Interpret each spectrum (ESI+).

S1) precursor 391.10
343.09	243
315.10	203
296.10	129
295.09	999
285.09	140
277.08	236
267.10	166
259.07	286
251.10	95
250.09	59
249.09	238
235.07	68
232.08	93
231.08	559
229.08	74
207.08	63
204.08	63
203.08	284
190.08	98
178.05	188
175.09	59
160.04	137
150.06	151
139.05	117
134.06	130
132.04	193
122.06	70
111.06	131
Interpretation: [M+Na]+ of C17H20O9; best candidate, uncertain: 3-O-Feruloylquinic acid, COc1cc(C=CC(=O)OC2CC(O)(C(=O)O)CC(O)C2O)ccc1O. A better scan would help confirm this. Estimated probability 0.62. Eluted at 128 s.
Ranked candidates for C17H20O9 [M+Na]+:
- 3-O-Feruloylquinic acid, COc1cc(C=CC(=O)OC2CC(O)(C(=O)O)CC(O)C2O)ccc1O: 0.62
- 4-Feruloylquinic acid, COc1cc(C=CC(=O)OC2C(O)CC(O)(C(=O)O)CC2O)ccc1O: 0.07
- other: 0.31

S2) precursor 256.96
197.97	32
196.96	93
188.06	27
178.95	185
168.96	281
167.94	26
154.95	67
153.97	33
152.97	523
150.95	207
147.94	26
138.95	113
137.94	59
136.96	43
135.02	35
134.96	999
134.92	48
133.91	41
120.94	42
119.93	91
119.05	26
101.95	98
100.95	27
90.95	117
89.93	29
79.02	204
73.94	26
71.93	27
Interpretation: Likely inorganic or metal-containing ion. Estimated probability 0.80. Eluted at 110 s.

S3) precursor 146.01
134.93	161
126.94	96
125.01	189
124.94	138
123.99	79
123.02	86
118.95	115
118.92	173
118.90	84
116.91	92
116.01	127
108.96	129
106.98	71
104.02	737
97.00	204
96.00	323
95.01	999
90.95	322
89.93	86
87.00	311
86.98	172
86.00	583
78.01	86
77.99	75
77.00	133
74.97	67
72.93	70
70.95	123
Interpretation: Likely inorganic or metal-containing ion. A better scan would help confirm this. Estimated probability 0.73. Eluted at 120 s.

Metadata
Instrument: Maxis II HD Bruker q-TOF
This injection: run type: standard
Project: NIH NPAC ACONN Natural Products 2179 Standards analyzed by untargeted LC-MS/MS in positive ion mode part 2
